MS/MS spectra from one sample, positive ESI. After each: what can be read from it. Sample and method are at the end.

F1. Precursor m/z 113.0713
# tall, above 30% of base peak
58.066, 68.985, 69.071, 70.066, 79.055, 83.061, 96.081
C5H9N2O+; most likely C5H8N2O as [M+H]+. No structure assigned. This scan alone may not settle the call. Estimated probability 0.79. Eluted at 884 s.
Peaks:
m/z 83.061 C4H7N2+ (loss of CH2O)
m/z 70.066 C4H8N+ (loss of HNCO)
m/z 58.066 C3H8N+ (loss of C2HNO)

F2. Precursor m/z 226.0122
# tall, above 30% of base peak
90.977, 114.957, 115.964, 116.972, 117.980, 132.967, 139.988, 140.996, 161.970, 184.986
Reads as inorganic or metal-containing ion. Estimated probability 0.80. Eluted at 885 s.

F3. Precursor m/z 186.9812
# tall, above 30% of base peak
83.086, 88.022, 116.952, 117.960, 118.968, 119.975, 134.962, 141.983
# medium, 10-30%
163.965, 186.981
Reads as inorganic or metal-containing ion. Estimated probability 0.80. Eluted at 874 s.

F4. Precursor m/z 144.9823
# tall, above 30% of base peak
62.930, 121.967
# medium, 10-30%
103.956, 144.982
Reads as inorganic or metal-containing ion. Estimated probability 0.80. Eluted at 876 s.

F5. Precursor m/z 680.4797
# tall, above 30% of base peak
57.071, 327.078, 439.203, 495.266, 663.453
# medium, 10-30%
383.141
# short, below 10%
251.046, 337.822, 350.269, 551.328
Formula candidates: C35H70NO9S+ (score 0.27, explains 78%). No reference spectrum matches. Eluted at 883 s.

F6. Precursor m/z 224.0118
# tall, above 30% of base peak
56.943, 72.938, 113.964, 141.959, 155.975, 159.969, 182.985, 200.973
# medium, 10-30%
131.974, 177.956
Reads as inorganic or metal-containing ion. Estimated probability 0.80. Eluted at 885 s.

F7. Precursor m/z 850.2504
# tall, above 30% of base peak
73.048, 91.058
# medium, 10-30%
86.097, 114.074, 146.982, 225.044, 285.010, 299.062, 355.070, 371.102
Reads as siloxane background ion. This scan alone may not settle the call. Estimated probability 0.93. Eluted at 878 s.

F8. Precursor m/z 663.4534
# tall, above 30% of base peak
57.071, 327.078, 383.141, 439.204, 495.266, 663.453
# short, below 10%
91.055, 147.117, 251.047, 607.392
Formula candidates: C44H59N2O3+ (score 0.24, explains 87%). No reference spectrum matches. Eluted at 872 s.

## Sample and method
MS platform: Q Exactive
Run type: blank
Project: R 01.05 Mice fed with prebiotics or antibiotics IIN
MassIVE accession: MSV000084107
